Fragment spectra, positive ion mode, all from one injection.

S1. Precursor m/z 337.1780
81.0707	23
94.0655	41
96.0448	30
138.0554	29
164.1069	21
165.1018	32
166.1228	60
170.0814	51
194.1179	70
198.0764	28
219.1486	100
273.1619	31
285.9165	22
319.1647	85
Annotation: Precursor loses CH2O2 + H2O to 273.1619. By mass alone: 170.0814 C8H12NO3+, 166.1228 C10H16NO+, 138.0554 C7H8NO2+, 96.0448 C5H6NO+, 94.0655 C6H8N+, 81.0707 C6H9+. Eluted at 3.1 min.

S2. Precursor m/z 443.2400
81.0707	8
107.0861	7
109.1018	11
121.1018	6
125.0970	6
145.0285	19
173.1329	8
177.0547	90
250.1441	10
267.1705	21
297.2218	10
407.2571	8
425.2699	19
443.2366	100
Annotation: By mass alone: 173.1329 C13H17+, 125.0970 C8H13O+, 121.1018 C9H13+, 109.1018 C8H13+, 107.0861 C8H11+, 81.0707 C6H9+. Eluted at 3.6 min.

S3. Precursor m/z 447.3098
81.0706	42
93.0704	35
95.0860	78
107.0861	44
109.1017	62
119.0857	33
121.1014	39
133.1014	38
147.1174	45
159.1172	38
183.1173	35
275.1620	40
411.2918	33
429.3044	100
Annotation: By mass alone: 159.1172 C12H15+, 147.1174 C11H15+, 133.1014 C10H13+, 121.1014 C9H13+, 119.0857 C9H11+, 109.1017 C8H13+, 107.0861 C8H11+, 95.0860 C7H11+, 93.0704 C7H9+, 81.0706 C6H9+. Eluted at 3.7 min.

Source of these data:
Organism: Rattus norvegicus
Mass spectrometer: Q Exactive
This injection: latitude and longitude as deposited: 42.06 N, 87.67 W; method: C18 reverse phase, positive mode, Q Exactive; extract: methanol-water methanol-water (1:1); material: feces; strain: Sprague Dawley; sleep: ad libitum; time: time point 3; treatment: control diet
Title: ONR Primary - Stool and Plasma
Accession: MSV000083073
